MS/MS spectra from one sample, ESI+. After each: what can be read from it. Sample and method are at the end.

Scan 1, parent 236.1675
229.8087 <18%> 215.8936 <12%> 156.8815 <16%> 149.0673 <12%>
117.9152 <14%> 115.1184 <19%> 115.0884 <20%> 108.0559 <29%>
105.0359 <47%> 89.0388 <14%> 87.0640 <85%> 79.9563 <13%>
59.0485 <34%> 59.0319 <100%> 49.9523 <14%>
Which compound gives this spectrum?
Small ions: 59.0485 C3H7O+. No confident formula. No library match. RT = 2.4 min

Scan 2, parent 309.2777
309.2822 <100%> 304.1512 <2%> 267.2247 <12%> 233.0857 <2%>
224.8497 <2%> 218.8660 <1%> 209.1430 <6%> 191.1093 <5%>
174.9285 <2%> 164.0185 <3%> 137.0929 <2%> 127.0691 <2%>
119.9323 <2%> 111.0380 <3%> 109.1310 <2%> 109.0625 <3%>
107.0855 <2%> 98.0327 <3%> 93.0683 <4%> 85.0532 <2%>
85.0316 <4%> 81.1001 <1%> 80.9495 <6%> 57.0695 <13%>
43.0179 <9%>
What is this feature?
Small ions: 107.0855 C8H11+, 57.0695 C4H9+, 43.0179 C2H3O+. No confident formula. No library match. RT = 2.5 min

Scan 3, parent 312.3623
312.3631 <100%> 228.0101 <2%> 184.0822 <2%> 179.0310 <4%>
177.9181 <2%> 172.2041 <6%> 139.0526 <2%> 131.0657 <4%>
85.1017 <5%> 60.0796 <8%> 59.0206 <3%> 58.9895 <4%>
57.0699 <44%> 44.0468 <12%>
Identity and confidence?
Ion formula probably C21H46N+. Class: Organonitrogen compounds. Estimated probability 0.87. RT = 2.5 min.
Peak formulas, by exact mass: 312.3631 C21H46N+ (precursor); 85.1017 C6H13+; 57.0699 C4H9+

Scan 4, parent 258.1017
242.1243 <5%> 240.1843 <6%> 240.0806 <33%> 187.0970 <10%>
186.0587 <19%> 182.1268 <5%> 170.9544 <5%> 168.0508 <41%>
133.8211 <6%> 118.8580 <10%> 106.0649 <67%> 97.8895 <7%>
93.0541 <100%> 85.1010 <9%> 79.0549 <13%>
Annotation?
Small ions: 106.0649 C7H8N+, 93.0541 C3H9O3+, 85.1010 C6H13+. No confident formula. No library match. RT = 2.6 min

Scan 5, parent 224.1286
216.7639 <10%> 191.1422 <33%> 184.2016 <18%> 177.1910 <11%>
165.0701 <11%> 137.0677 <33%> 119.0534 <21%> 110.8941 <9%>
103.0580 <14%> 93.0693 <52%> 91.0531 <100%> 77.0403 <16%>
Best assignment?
The ion is C12H18NO3+. Much of the strong signal is not assigned to this ion. RT = 2.6 min

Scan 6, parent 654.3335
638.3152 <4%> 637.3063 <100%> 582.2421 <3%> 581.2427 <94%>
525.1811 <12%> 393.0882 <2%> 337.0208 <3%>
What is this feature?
Ion formula probably C33H54NO8P2+. This spectrum alone may not be enough to confirm it. Estimated probability 0.64. RT = 2.7 min.
Peak formulas, by exact mass: 637.3063 C33H51O8P2+; 581.2427 C29H43O8P2+; 525.1811 C25H35O8P2+
Ranked candidates for C33H50O8P2 [M+NH4]+: CC(C)(C)c1ccc(OP2(=O)OCC3(CO2)COP(=O)(Oc2ccc(C(C)(C)C)cc2C(C)(C)C)OC3)c(C(C)(C)C)c1, p=30%; something else, p=70%

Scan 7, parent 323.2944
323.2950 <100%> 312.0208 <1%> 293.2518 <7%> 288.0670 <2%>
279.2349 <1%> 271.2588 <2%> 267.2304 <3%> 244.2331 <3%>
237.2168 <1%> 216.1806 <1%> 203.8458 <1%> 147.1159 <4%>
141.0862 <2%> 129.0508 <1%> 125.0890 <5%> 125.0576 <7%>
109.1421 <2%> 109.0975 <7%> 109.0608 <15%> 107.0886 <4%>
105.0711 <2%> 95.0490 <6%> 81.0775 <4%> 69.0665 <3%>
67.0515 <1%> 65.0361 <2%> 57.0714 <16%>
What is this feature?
Precursor loses C4H8 to 267.2304. Small ions: 95.0490 C6H7O+. No confident formula. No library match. RT = 2.8 min

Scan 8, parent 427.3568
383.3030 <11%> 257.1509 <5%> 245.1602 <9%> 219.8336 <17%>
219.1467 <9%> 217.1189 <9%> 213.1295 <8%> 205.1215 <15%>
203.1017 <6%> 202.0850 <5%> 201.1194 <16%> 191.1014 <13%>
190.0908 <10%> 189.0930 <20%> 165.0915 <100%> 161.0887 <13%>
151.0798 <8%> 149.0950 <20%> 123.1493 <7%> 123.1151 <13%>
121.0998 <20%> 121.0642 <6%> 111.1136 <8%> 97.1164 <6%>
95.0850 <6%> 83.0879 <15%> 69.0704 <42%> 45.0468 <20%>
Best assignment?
Ion formula probably C29H47O2+. Class: Prenol lipids. Estimated probability 0.83. RT = 2.8 min.
Peak formulas, by exact mass: 205.1215 C13H17O2+; 165.0915 C10H13O2+; 149.0950 C10H13O+; 121.0642 C8H9O+; 95.0850 C7H11+; 69.0704 C5H9+
Ranked candidates for C29H46O2 [M+H]+: CC(C)=CCCC(C)=CCCC(C)CCCC1(C)CCc2c(C)c(O)c(C)c(C)c2O1, p=19%; CC(C)=CCCC(C)=CCCC(C)=CCCC(C)CCc1c(C)c(O)c(C)c(C)c1O, p=6%; CC(C)=CCCC(C)CCCC(C)=CCCC1(C)CCc2c(C)c(O)c(C)c(C)c2O1 (in silico), p=4%; something else, p=71%

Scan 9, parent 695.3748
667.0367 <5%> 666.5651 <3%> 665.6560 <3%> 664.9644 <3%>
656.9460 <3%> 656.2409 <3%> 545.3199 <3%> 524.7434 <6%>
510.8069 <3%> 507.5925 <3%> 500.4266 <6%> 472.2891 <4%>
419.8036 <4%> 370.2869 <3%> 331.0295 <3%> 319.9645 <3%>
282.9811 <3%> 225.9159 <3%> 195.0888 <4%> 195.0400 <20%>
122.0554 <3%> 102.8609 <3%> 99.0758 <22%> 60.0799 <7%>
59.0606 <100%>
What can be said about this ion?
Small ions: 60.0799 C3H10N+, 59.0606 C2H7N2+. No confident formula. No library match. RT = 2.8 min

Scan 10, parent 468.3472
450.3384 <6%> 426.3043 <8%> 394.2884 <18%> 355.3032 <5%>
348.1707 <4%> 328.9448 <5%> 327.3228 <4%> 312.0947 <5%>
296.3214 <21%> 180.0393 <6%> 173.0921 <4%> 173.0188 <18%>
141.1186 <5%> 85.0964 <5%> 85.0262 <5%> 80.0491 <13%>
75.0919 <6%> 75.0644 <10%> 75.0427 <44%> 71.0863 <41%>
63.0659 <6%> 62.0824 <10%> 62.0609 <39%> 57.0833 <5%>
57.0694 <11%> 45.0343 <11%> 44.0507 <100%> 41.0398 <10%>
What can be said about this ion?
Small ions: 80.0491 C5H6N+, 75.0919 C3H11N2+, 57.0694 C4H9+. No confident formula. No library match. RT = 2.8 min

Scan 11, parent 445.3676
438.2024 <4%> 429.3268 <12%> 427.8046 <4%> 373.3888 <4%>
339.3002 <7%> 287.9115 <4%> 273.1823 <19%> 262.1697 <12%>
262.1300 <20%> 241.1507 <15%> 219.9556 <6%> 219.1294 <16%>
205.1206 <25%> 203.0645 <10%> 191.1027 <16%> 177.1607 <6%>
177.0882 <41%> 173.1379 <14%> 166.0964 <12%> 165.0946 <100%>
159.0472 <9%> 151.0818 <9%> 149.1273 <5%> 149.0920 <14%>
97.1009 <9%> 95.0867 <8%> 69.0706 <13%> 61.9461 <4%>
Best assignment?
The ion is C29H49O3+. Much of the strong signal is not assigned to this ion. RT = 2.8 min

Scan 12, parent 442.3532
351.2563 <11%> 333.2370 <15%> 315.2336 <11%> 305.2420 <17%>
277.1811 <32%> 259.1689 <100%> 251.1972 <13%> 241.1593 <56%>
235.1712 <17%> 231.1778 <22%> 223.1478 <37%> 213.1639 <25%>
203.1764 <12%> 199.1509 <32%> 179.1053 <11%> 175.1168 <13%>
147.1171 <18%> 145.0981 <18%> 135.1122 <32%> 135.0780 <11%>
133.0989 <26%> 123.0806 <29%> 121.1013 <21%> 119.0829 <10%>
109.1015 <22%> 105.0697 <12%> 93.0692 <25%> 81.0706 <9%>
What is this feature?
Ion formula probably C25H48NO5+. Much of the strong signal is not assigned to this ion. RT = 2.8 min

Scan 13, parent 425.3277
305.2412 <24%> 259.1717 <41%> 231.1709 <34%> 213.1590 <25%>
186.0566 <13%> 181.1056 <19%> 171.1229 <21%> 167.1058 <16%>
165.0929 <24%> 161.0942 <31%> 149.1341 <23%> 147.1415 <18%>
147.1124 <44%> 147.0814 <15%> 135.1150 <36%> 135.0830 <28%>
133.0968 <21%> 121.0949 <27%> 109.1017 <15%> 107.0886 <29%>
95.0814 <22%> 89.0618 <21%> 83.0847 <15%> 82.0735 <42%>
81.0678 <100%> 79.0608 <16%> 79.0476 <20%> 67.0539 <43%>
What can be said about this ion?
Ion formula probably C25H45O5+. Much of the strong signal is not assigned to this ion. RT = 2.8 min

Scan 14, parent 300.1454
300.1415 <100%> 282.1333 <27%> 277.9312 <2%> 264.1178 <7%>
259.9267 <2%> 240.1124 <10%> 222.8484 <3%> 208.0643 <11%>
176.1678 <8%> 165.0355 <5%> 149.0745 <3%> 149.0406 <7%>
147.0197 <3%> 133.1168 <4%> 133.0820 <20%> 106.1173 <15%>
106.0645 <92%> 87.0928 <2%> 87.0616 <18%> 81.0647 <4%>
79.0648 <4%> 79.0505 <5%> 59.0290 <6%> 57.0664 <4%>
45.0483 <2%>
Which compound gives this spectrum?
Precursor loses H2O to 282.1333. Small ions: 106.0645 C7H8N+. Ranked ion formulas (unconfirmed): C14H22NO6+, score 0.16. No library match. RT = 2.9 min

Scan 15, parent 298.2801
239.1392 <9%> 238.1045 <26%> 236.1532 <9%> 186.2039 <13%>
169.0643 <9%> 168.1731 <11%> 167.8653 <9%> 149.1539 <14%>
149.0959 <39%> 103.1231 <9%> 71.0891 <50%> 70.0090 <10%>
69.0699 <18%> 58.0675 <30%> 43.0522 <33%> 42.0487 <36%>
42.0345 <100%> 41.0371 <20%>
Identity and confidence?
Small ions: 69.0699 C5H9+, 42.0345 C2H4N+. No confident formula. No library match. RT = 2.9 min

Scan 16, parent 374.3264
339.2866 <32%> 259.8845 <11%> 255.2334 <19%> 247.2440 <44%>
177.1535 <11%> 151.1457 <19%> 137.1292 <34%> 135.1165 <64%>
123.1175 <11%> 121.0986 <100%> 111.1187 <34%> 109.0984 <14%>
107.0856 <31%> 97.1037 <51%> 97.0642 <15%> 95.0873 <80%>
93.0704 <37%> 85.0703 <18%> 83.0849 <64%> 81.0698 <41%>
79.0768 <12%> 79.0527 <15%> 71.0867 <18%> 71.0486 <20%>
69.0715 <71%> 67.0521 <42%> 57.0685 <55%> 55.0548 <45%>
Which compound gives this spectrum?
The ion is C21H44NO4+. This scan alone may not settle the call. RT = 2.9 min

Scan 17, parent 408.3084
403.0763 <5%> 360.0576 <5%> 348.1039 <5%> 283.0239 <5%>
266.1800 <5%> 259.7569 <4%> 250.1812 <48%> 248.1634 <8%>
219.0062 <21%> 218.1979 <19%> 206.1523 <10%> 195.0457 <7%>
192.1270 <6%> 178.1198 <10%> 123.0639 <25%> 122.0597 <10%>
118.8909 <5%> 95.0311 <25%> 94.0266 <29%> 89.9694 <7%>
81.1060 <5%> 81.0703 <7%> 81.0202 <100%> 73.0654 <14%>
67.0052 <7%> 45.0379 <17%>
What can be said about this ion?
Small ions: 122.0597 C7H8NO+, 81.0703 C6H9+, 73.0654 C4H9O+. No confident formula. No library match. RT = 3.0 min

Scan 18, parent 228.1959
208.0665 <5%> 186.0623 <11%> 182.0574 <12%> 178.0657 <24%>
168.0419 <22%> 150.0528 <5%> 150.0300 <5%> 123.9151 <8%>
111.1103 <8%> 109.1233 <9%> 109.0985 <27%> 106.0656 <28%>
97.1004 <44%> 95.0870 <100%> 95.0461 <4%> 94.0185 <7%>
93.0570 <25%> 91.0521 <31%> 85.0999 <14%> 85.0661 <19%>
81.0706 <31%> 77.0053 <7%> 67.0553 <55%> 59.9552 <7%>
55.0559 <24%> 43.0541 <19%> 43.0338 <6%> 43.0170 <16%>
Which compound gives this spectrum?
Ion formula probably C13H26NO2+. RT = 3.0 min

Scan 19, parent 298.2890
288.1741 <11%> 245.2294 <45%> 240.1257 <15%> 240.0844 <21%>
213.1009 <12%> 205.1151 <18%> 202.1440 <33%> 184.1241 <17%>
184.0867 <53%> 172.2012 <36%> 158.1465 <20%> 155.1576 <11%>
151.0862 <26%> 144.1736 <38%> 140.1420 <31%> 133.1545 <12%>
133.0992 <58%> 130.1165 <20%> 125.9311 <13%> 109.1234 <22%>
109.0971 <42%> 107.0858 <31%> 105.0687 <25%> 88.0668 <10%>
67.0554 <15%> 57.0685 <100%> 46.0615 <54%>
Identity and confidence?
No confident formula. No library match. RT = 3.0 min

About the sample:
Source: Mus musculus
This injection: method: Q-TOF positive mode, MS/MS, CSH column
Study: Metabolomics Workbench ST000321 - GNPS - Effects of LGG on current drinkers gut metabolism
